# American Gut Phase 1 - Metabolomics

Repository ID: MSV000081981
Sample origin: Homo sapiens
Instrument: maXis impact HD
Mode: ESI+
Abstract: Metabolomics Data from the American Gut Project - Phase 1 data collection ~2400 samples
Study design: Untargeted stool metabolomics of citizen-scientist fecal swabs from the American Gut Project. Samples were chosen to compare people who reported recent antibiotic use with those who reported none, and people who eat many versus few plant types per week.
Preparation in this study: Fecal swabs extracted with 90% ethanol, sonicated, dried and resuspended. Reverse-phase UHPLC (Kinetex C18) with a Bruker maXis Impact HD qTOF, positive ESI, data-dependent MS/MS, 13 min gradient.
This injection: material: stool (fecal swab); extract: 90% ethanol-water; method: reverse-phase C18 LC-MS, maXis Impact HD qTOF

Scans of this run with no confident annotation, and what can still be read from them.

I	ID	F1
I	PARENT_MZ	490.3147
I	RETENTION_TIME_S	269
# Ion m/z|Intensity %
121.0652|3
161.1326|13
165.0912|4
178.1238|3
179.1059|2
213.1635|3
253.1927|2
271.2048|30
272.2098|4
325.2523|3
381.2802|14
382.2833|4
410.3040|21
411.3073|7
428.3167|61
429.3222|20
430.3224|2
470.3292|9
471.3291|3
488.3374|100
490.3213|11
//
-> The ion is C28H44NO6+. This scan alone may not settle the call.

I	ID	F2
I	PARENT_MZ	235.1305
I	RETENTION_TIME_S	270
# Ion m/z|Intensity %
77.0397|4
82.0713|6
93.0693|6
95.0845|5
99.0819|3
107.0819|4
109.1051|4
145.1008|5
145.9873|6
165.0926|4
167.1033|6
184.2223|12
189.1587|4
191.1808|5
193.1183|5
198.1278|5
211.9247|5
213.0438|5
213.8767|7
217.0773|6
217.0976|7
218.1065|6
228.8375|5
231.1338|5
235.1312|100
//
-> Best ion formula, uncertain: C12H20NaO3+. This ion alone may not settle the call.

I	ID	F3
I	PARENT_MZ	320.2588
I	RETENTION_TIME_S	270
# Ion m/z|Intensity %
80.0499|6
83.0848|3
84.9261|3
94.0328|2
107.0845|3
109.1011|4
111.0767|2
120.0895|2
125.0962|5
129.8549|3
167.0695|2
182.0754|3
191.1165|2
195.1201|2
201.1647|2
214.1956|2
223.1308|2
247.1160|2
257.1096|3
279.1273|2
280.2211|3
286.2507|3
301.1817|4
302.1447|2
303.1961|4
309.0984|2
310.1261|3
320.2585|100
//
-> Best ion formula, uncertain: C20H34NO2+.

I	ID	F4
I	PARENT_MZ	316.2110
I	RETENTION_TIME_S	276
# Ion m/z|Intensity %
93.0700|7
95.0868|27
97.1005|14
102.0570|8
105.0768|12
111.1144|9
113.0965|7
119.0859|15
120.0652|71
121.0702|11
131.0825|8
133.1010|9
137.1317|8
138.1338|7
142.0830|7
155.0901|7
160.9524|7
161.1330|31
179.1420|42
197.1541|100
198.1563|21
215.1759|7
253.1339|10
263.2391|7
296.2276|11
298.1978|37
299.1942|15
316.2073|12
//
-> Ion C16H30NO5+, likely [M+H]+ of C16H29NO5; structure open. Class: Carboxylic acids and derivatives. (p = 0.81).
Assigned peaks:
- 93.0700 = C7H9+
- 97.1005 = C7H13+
- 113.0965 = C7H13O+
- 119.0859 = C9H11+
- 120.0652 = C4H10NO3+
- 133.1010 = C10H13+
- 137.1317 = C10H17+
- 161.1330 = C12H17+
- 179.1420 = C12H19O+
- 197.1541 = C12H21O2+

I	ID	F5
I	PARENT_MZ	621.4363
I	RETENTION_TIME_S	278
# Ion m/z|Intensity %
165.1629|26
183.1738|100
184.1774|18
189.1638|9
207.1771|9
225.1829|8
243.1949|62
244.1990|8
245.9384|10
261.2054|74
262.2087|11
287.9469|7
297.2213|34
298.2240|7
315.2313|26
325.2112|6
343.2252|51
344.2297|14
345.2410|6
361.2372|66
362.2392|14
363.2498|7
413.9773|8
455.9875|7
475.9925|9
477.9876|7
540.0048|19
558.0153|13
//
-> Best ion formula, uncertain: C36H61O8+. (p = 0.86).
Assigned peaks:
- 165.1629 = C12H21+
- 183.1738 = C12H23O+
- 189.1638 = C14H21+
- 243.1949 = C14H27O3+
- 261.2054 = C14H29O4+
- 297.2213 = C21H29O+
- 315.2313 = C21H31O2+
- 343.2252 = C22H31O3+
- 345.2410 = C22H33O3+
- 361.2372 = C22H33O4+

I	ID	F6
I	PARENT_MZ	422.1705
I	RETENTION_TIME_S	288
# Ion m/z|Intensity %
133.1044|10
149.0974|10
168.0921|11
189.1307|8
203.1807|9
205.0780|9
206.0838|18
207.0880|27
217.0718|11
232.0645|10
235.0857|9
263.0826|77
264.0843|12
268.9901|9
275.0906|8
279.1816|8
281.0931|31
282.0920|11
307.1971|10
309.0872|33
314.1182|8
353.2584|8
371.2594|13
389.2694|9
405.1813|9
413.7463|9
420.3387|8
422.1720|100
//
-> Ion C23H24N3O5+, likely [M+H]+ of C23H23N3O5; structure open.

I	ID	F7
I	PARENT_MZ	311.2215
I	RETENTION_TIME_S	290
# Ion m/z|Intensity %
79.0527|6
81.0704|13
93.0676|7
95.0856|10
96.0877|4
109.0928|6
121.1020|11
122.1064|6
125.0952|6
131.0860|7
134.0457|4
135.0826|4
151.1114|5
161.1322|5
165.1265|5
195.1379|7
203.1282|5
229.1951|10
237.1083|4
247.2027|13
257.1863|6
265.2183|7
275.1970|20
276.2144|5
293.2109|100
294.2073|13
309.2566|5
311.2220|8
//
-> Ion C18H31O4+, likely [M+H]+ of C18H30O4; structure open. (p = 0.79).
Assigned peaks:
- 81.0704 = C6H9+
- 95.0856 = C7H11+
- 121.1020 = C9H13+
- 125.0952 = C8H13O+
- 131.0860 = C10H11+
- 151.1114 = C10H15O+
- 161.1322 = C12H17+
- 165.1265 = C11H17O+
- 195.1379 = C12H19O2+
- 203.1282 = C10H19O4+
- 229.1951 = C17H25+ loss of CH6O4
- 293.2109 = C18H29O3+ loss of H2O
- 311.2220 = C18H31O4+ precursor

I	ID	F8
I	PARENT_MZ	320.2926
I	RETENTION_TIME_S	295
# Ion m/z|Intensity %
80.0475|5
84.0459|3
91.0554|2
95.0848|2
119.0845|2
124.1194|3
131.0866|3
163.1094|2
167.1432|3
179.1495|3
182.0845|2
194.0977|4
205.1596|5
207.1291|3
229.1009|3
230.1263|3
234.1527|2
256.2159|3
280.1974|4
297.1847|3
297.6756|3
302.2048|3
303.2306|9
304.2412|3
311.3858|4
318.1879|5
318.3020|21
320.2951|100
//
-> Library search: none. No formula scored well. Fragments with one fitting formula: 95.0848 C7H11+.

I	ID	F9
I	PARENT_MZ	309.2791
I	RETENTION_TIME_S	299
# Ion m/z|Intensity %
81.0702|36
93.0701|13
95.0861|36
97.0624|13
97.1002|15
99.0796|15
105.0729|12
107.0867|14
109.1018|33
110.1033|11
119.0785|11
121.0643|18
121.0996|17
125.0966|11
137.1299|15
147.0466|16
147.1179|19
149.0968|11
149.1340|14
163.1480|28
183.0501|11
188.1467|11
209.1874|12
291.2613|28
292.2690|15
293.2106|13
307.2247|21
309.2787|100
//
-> The ion is C20H37O2+.

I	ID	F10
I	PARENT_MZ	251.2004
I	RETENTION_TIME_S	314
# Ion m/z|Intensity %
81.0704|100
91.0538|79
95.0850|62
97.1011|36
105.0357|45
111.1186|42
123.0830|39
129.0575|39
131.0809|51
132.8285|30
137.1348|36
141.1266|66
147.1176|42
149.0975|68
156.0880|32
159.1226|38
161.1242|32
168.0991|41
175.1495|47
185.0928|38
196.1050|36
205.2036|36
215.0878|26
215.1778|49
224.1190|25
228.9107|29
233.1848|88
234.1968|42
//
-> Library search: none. No formula scored well. Fragments with one fitting formula: 97.1011 C7H13+, 95.0850 C7H11+, 91.0538 C7H7+, 81.0704 C6H9+.

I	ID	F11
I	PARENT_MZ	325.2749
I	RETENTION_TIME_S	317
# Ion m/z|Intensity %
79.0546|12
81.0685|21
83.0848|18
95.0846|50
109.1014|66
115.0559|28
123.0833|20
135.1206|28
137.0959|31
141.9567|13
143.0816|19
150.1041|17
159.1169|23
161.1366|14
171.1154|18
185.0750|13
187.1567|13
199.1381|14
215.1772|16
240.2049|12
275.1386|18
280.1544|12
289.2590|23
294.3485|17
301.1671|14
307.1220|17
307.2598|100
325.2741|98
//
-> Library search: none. No formula scored well. Fragments with one fitting formula: 137.0959 C9H13O+, 109.1014 C8H13+, 83.0848 C6H11+, 79.0546 C6H7+.

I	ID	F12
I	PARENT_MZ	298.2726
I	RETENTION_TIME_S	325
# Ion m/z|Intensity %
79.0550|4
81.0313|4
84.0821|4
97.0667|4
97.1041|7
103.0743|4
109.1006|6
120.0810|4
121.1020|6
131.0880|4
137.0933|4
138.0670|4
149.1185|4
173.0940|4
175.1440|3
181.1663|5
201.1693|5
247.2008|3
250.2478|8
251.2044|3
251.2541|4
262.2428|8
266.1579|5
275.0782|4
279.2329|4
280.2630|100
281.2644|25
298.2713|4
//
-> Best ion formula, uncertain: C18H36NO2+. (p = 0.63).
Assigned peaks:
- 79.0550 = C6H7+
- 109.1006 = C8H13+
- 120.0810 = C8H10N+
- 280.2630 = C18H34NO+ loss of H2O
- 298.2713 = C18H36NO2+ precursor

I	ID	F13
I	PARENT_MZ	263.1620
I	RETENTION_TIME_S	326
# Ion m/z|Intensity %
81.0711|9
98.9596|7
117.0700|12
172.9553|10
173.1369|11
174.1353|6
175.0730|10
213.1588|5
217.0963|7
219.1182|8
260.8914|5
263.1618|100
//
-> The ion is C14H24NaO3+. This ion alone may not settle the call.

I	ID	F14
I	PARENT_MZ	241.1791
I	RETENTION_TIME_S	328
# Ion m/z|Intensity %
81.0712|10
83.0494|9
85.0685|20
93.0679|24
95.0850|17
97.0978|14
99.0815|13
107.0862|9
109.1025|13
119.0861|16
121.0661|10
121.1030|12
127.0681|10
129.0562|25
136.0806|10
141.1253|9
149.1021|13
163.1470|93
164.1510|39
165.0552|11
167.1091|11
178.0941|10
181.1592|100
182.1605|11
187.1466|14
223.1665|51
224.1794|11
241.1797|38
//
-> The ion is C14H25O3+.

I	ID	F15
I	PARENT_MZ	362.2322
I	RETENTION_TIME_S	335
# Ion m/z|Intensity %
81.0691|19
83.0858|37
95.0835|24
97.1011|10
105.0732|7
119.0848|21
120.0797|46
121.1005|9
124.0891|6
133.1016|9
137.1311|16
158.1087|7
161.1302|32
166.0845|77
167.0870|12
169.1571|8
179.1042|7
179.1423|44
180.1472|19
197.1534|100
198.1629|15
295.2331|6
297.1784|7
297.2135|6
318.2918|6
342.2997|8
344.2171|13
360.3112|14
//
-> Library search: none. No formula scored well. Fragments with one fitting formula: 133.1016 C10H13+, 121.1005 C9H13+, 119.0848 C9H11+, 97.1011 C7H13+, 83.0858 C6H11+, 81.0691 C6H9+.

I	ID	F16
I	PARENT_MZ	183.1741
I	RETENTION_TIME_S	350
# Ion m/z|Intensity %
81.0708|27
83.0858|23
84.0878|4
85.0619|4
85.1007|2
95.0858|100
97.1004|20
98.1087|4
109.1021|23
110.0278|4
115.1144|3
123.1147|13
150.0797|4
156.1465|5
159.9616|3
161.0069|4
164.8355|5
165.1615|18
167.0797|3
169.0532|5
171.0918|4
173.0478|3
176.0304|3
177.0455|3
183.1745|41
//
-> Ion C12H23O+, likely [M+H]+ of C12H22O; structure open. This scan alone may not settle the call. (p = 0.86).
Possible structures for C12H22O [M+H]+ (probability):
- Geosmin, CC1CCCC2(C)CCCCC12O 30%
- 8,8a-Dimethyl-2,3,4,4a,5,6,7,8-octahydro-1H-naphthalen-1-ol, CC1CCCC2CCCC(O)C12C 5%
- other 65%
Assigned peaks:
- 83.0858 = C6H11+
- 95.0858 = C7H11+ loss of C5H12O
- 97.1004 = C7H13+ loss of C5H10O
- 183.1745 = C12H23O+ precursor

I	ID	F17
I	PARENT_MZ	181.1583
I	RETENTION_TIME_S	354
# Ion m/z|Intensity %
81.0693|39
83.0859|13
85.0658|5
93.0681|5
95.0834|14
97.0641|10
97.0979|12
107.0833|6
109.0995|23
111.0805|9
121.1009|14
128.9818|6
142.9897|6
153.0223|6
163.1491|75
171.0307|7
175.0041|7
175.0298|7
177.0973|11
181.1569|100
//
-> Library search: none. No formula scored well. Fragments with one fitting formula: 121.1009 C9H13+, 111.0805 C7H11O+, 83.0859 C6H11+, 81.0693 C6H9+.

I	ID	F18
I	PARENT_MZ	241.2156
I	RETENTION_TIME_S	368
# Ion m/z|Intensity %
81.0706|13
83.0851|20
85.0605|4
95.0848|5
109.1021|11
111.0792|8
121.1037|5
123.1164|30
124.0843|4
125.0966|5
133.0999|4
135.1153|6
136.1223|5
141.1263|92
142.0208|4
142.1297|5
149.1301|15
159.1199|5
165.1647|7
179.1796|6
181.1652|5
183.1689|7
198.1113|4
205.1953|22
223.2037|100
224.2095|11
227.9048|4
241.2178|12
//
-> The ion is C15H29O2+. This ion alone may not settle the call. (p = 0.96).
Assigned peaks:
- 81.0706 = C6H9+
- 83.0851 = C6H11+
- 95.0848 = C7H11+
- 123.1164 = C9H15+
- 125.0966 = C8H13O+
- 141.1263 = C9H17O+
- 179.1796 = C13H23+ loss of C2H6O2
- 205.1953 = C15H25+ loss of 2 H2O
- 241.2178 = C15H29O2+ precursor

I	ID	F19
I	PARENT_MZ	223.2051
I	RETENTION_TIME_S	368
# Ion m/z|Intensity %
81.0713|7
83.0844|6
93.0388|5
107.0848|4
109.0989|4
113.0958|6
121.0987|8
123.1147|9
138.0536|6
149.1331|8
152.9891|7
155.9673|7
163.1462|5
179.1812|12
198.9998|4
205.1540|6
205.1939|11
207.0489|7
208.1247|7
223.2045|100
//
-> Ion C15H27O+, likely [M+H]+ of C15H26O; structure open.
